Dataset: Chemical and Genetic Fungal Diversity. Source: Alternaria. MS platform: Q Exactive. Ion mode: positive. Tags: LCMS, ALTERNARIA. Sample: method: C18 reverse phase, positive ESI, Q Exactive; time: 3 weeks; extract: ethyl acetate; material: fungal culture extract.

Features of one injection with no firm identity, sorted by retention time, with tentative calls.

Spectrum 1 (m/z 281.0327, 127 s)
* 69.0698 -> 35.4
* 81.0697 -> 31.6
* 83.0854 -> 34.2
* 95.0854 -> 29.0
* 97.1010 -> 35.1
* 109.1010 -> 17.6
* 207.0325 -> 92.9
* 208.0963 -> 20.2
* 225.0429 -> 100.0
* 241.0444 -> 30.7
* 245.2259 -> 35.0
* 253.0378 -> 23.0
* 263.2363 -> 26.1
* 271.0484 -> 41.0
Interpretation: Likely metal adduct ion.

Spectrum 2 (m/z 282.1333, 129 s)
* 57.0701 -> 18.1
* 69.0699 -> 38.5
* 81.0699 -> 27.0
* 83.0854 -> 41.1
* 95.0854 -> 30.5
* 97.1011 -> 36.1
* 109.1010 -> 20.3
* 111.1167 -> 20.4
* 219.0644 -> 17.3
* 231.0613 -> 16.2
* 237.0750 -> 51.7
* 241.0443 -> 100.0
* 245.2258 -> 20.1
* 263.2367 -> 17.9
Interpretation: C14H20NO5+; most likely C14H16O5 as [M+NH4]+. No structure assigned.
Possible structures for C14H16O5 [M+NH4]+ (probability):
- ethyl 4,6-dimethoxy-3-methyl-1-benzofuran-2-carboxylate, CCOC(=O)c1oc2cc(OC)cc(OC)c2c1C 12%
- CCOC(=O)c1c(C)oc2cc(OCC)c(O)cc12 8%
- ethyl 5,6-dimethoxy-2-methyl-1-benzofuran-3-carboxylate, CCOC(=O)c1c(C)oc2cc(OC)c(OC)cc12 8%
- something else 72%
Fragment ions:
- 57.0701 = C4H9+
- 69.0699 = C5H9+
- 81.0699 = C6H9+
- 83.0854 = C6H11+ (C8H9NO5 lost)
- 95.0854 = C7H11+ (C7H9NO5 lost)
- 97.1011 = C7H13+ (C7H7NO5 lost)
- 109.1010 = C8H13+ (C6H7NO5 lost)
- 111.1167 = C8H15+ (C6H5NO5 lost)
- 219.0644 = C12H11O4+ (C2H9NO lost)
- 237.0750 = C12H13O5+ (C2H7N lost)

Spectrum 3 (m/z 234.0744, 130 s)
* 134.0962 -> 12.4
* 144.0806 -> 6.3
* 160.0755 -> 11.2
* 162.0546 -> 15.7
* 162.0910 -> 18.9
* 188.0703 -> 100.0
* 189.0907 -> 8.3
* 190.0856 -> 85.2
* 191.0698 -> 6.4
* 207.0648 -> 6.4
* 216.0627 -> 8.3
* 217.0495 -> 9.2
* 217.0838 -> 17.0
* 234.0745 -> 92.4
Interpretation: Neutral losses: CO2 to 190.0856, CH2O2 to 188.0703, C2H2O3 to 160.0755. Small ions: 144.0806 C10H10N+, 134.0962 C9H12N+. No formula scored well. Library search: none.

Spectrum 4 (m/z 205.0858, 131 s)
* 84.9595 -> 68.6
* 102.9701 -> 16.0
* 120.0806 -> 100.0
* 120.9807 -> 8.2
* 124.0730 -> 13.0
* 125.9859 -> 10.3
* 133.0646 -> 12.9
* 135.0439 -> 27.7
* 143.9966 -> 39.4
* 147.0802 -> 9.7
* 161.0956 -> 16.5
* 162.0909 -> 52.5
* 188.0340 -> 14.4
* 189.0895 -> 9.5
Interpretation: Neutral losses: CO2 to 161.0956. No formula scored well. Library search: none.

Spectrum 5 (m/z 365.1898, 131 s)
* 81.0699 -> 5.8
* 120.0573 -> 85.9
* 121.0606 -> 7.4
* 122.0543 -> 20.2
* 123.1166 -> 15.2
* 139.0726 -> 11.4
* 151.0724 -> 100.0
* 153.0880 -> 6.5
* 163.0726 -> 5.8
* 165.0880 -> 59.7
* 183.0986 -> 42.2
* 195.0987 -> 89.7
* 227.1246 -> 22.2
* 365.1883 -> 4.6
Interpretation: Small ions: 123.1166 C9H15+, 81.0699 C6H9+. No formula scored well. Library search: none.

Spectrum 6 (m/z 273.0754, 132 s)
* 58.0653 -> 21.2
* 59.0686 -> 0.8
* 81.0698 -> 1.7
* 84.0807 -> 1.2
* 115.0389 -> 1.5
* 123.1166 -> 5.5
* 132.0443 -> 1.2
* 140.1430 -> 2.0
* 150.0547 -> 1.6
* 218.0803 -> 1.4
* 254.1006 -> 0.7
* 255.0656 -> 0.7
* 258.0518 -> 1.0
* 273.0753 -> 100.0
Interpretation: Ion formula probably C15H13O5+.

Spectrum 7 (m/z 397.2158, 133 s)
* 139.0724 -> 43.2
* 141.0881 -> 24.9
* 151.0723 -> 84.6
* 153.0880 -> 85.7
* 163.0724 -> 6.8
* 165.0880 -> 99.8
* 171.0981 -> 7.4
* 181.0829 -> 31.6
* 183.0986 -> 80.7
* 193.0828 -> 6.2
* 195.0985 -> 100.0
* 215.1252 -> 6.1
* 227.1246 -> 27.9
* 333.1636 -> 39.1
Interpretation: Ion formula probably C19H30N3O6+. What was isolated is the M+1 isotope of that ion.

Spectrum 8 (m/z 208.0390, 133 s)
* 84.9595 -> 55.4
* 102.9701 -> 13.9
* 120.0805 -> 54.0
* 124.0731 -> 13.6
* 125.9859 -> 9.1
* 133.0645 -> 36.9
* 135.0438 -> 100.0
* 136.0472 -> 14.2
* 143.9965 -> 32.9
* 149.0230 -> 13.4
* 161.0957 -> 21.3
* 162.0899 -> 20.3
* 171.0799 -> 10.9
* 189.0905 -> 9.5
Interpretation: Likely inorganic or metal-containing ion. This scan alone may not settle the call.

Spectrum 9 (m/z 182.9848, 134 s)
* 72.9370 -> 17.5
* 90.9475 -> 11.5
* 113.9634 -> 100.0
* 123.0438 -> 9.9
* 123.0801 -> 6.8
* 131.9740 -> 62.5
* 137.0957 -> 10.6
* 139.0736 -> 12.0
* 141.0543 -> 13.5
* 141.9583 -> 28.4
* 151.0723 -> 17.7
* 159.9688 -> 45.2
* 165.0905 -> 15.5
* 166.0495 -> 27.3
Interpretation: Probably not a sample metabolite as such: iron adduct ion, FeC5H7N2O2+. This scan alone may not settle the call.

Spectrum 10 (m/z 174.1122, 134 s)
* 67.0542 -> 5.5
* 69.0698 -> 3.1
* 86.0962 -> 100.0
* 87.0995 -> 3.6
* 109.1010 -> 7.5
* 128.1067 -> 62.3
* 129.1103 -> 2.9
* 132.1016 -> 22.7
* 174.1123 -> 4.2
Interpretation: [M+H]+ of C8H15NO3; a weak lead is N-acetyl-l-leucine, CC(=O)NC(CC(C)C)C(=O)O or something close to it. Likely class: Carboxylic acids and derivatives.
Possible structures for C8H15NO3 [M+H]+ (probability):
- N-acetyl-l-leucine, CC(=O)NC(CC(C)C)C(=O)O 64%
- N-Acetyl-allo-isoleucine, CCC(C)C(NC(C)=O)C(=O)O 6%
- N-acetyl-d-norleucine, CCCCC(NC(C)=O)C(=O)O 6%
- something else 24%
Fragment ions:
- 67.0542 = C5H7+ (C3H9NO3 lost)
- 86.0962 = C5H12N+ (C3H4O3 lost)
- 128.1067 = C7H14NO+ (CH2O2 lost)
- 132.1016 = C6H14NO2+ (C2H2O lost)
- 174.1123 = C8H16NO3+ (precursor)

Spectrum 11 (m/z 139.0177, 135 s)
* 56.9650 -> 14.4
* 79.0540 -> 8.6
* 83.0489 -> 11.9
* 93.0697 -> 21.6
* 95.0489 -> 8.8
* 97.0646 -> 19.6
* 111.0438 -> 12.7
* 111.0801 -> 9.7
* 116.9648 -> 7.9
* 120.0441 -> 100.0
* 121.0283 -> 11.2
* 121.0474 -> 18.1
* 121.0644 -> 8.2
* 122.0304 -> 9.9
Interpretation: No formula scored well. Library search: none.

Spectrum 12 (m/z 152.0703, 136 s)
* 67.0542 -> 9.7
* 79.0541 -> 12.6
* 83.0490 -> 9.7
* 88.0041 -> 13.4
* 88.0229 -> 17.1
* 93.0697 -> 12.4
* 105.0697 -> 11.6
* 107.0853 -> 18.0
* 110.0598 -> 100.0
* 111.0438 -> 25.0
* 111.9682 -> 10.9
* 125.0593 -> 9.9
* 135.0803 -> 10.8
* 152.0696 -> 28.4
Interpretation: C8H10NO2+; most likely C8H9NO2 as [M+H]+. No structure assigned.
Possible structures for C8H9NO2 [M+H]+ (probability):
- Acetaminophen, CC(=O)Nc1ccc(O)cc1 30%
- 3-Acetamidophenol, CC(=O)Nc1cccc(O)c1 17%
- something else 53%
Fragment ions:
- 67.0542 = C5H7+ (C3H3NO2 lost)
- 79.0541 = C6H7+ (C2H3NO2 lost)
- 83.0490 = C5H7O+ (C3H3NO lost)
- 93.0697 = C7H9+ (CHNO2 lost)
- 110.0598 = C6H8NO+ (C2H2O lost)
- 111.0438 = C6H7O2+ (C2H3N lost)
- 125.0593 = C7H9O2+ (HCN lost)
- 152.0696 = C8H10NO2+ (precursor)

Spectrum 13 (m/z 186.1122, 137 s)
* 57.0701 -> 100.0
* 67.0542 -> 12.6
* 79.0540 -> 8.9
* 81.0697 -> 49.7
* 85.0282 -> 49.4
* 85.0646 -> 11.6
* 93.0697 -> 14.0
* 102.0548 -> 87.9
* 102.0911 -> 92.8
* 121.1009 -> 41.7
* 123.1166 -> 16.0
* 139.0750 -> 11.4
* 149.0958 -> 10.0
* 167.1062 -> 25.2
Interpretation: C9H16NO3+; most likely C9H15NO3 as [M+H]+. No structure assigned.
Possible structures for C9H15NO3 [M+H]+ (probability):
- CC(=O)CC(=O)NC(=O)CC(C)C (in silico) 7%
- 2-methyl-N-(3-oxobutanoyl)butanamide, CCC(C)C(=O)NC(=O)CC(C)=O 6%
- N-(3-oxobutanoyl)pentanamide, CCCCC(=O)NC(=O)CC(C)=O 4%
- something else 83%
Fragment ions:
- 57.0701 = C4H9+ (C5H7NO3 lost)
- 67.0542 = C5H7+ (C4H9NO3 lost)
- 79.0540 = C6H7+ (C3H9NO3 lost)
- 81.0697 = C6H9+ (C3H7NO3 lost)
- 85.0282 = C4H5O2+ (C5H11NO lost)
- 85.0646 = C5H9O+ (C4H7NO2 lost)
- 93.0697 = C7H9+ (C2H7NO3 lost)
- 102.0548 = C4H8NO2+ (C5H8O lost)
- 102.0911 = C5H12NO+ (C4H4O2 lost)
- 139.0750 = C8H11O2+ (CH5NO lost)

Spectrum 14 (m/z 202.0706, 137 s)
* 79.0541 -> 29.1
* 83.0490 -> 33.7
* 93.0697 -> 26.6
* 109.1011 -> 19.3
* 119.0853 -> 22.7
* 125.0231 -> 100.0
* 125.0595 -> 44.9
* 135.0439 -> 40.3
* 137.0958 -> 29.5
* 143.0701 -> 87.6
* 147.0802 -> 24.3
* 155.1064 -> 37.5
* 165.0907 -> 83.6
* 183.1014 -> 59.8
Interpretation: Ion formula probably C8H12NO5+. This scan alone may not settle the call.

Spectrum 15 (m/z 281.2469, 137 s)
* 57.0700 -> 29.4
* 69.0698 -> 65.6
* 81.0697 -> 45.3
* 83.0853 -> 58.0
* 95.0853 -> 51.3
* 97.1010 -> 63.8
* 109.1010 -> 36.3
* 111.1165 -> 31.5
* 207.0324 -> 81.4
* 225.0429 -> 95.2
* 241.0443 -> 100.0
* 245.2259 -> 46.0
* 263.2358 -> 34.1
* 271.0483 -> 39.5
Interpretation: The ion is C18H33O2+.
Fragment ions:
- 57.0700 = C4H9+
- 69.0698 = C5H9+
- 81.0697 = C6H9+
- 83.0853 = C6H11+ (C12H22O2 lost)
- 95.0853 = C7H11+ (C11H22O2 lost)
- 97.1010 = C7H13+ (C11H20O2 lost)
- 109.1010 = C8H13+ (C10H20O2 lost)
- 111.1165 = C8H15+ (C10H18O2 lost)
- 245.2259 = C18H29+ (2 H2O lost)
- 263.2358 = C18H31O+ (H2O lost)

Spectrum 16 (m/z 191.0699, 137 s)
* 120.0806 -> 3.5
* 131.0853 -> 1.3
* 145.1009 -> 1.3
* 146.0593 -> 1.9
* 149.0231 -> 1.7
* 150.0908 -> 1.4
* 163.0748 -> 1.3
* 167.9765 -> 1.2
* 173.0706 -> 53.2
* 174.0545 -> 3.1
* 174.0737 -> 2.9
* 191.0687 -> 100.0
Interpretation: The ion is C11H11O3+. This scan alone may not settle the call.

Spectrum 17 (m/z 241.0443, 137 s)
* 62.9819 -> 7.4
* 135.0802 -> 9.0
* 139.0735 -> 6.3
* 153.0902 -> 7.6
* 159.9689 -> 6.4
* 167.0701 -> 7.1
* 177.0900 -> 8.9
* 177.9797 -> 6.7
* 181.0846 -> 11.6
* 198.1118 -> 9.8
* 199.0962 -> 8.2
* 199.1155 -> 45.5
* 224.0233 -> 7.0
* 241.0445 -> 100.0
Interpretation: No formula scored well. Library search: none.

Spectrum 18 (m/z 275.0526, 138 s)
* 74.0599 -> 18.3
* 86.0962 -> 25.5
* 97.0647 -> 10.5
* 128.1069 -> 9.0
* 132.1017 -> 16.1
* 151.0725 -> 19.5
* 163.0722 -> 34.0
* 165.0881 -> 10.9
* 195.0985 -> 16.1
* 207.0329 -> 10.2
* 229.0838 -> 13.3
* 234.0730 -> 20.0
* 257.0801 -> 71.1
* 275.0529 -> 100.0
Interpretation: Small ions: 97.0647 C6H9O+, 74.0599 C3H8NO+. No formula scored well. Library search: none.

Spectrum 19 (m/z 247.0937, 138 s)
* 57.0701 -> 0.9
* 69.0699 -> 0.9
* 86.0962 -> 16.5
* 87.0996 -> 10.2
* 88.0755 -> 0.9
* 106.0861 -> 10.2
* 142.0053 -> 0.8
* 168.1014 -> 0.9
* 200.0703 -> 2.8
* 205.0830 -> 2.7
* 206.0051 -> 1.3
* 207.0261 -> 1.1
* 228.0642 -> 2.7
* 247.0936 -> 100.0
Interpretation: Neutral losses: C2H2O to 205.0830. Small ions: 106.0861 C4H12NO2+, 88.0755 C4H10NO+, 86.0962 C5H12N+, 69.0699 C5H9+, 57.0701 C4H9+. Possible markers: 86.0962 (leucine or isoleucine immonium). No formula scored well. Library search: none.

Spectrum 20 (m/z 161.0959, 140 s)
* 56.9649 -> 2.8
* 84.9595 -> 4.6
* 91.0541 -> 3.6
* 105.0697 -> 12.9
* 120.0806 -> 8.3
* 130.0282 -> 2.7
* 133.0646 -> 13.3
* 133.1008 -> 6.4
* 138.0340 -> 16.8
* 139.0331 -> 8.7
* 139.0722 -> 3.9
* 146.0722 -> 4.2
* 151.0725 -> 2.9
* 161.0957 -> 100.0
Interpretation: Neutral losses: CO to 133.1008, C2H4 to 133.0646. Small ions: 133.1008 C10H13+, 120.0806 C8H10N+, 105.0697 C8H9+, 91.0541 C7H7+. Possible markers: 120.0806 (phenylalanine immonium), 91.0541 (benzyl or tropylium). No formula scored well. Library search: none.

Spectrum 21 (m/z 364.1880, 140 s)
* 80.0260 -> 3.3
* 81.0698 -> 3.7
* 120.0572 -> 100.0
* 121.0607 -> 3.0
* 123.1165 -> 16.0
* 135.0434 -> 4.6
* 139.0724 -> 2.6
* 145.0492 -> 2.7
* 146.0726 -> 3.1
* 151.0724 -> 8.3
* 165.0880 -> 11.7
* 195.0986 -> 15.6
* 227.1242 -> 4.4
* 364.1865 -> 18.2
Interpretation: C17H31ClNO5+; most likely C17H30ClNO5 as [M+H]+. No structure assigned.
Possible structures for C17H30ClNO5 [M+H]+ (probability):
- CC1(C)CC(OC(=O)CCC(=O)OCCO)CC(C)(C)N1CCCl (in silico) 18%
- something else 82%
Fragment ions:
- 120.0572 = C5H11ClN+
- 123.1165 = C9H15+
- 135.0434 = C8H7O2+
- 364.1865 = C17H31ClNO5+ (precursor)

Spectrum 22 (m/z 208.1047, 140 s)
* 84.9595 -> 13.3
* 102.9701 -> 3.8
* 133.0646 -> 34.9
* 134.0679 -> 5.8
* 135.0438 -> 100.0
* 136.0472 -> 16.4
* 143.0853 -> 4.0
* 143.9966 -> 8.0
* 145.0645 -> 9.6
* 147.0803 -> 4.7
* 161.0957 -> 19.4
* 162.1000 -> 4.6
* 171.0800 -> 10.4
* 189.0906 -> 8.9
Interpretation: The ion is C12H15O3+. What was isolated is the M+1 isotope of that ion.

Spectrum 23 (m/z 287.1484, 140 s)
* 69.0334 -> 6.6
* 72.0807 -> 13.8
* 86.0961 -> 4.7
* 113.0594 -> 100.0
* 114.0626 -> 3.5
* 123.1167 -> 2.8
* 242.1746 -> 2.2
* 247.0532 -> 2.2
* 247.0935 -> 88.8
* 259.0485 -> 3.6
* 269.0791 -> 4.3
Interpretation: Tentatively C=C(C)C(=O)OCCOCCOCCOC(=O)C(=C)C (C14H22O6, [M+H]+).

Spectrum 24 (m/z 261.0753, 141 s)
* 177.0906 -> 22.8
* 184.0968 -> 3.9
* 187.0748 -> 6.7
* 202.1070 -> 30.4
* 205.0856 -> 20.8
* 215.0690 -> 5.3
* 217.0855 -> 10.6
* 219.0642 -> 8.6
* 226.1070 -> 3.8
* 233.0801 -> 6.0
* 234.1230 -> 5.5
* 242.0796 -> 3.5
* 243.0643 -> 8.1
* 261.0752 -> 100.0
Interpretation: Ion formula probably C14H13O5+.
Fragment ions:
- 177.0906 = C11H13O2+ (C3O3 lost)
- 187.0748 = C12H11O2+ (C2H2O3 lost)
- 205.0856 = C12H13O3+ (C2O2 lost)
- 215.0690 = C13H11O3+ (CH2O2 lost)
- 217.0855 = C13H13O3+ (CO2 lost)
- 219.0642 = C12H11O4+ (C2H2O lost)
- 233.0801 = C13H13O4+ (CO lost)
- 243.0643 = C14H11O4+ (H2O lost)
- 261.0752 = C14H13O5+ (precursor)

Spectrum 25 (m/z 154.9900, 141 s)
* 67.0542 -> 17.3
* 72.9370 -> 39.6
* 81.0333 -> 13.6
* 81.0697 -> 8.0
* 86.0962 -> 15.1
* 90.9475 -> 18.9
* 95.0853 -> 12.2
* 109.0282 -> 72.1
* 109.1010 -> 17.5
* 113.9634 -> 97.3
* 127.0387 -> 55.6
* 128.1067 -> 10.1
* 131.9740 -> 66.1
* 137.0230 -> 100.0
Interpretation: Probably not a sample metabolite as such: iron adduct ion, FeC4H7N2O+.

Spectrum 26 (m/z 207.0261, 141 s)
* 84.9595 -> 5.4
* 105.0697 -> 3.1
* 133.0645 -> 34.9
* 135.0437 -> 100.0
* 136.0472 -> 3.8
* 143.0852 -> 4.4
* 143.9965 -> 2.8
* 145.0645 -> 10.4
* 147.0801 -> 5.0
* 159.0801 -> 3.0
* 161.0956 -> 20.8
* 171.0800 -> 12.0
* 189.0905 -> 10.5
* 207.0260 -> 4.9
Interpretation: Ion formula probably C8H8NaO5+. This ion alone may not settle the call.

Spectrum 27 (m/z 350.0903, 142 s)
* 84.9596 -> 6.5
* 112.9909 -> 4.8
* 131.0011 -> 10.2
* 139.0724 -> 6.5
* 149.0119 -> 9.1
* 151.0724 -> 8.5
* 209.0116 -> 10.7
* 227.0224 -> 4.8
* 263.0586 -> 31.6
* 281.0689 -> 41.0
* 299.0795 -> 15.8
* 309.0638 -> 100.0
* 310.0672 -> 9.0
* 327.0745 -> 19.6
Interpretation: Likely metal adduct ion.

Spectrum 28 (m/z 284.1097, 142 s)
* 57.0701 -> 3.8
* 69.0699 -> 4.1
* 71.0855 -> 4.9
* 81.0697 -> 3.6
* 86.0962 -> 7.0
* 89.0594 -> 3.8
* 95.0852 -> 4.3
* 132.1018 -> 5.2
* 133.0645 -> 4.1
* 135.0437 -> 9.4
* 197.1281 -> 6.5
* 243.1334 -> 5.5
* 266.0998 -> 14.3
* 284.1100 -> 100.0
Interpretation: C11H19NNaO6+; most likely C11H19NO6 as [M+Na]+. No structure assigned. This ion alone may not settle the call.
Fragment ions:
- 57.0701 = C4H9+
- 69.0699 = C5H9+
- 71.0855 = C5H11+
- 81.0697 = C6H9+
- 86.0962 = C5H12N+ (C6H7NaO6 lost)
- 89.0594 = C4H9O2+ (C7H10NNaO4 lost)
- 95.0852 = C7H11+ (C4H8NNaO6 lost)
- 132.1018 = C6H14NO2+ (C5H5NaO4 lost)
- 133.0645 = C9H9O+ (C2H10NNaO5 lost)
- 135.0437 = C8H7O2+ (C3H12NNaO4 lost)
- 266.0998 = C11H17NNaO5+ (H2O lost)
- 284.1100 = C11H19NNaO6+ (precursor)

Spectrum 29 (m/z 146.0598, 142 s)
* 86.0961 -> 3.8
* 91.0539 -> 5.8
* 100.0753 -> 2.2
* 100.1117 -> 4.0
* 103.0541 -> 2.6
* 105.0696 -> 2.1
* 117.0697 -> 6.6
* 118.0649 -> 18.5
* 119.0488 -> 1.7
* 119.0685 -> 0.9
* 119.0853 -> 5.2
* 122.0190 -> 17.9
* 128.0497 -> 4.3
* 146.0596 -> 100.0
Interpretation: The ion is C9H8NO+.
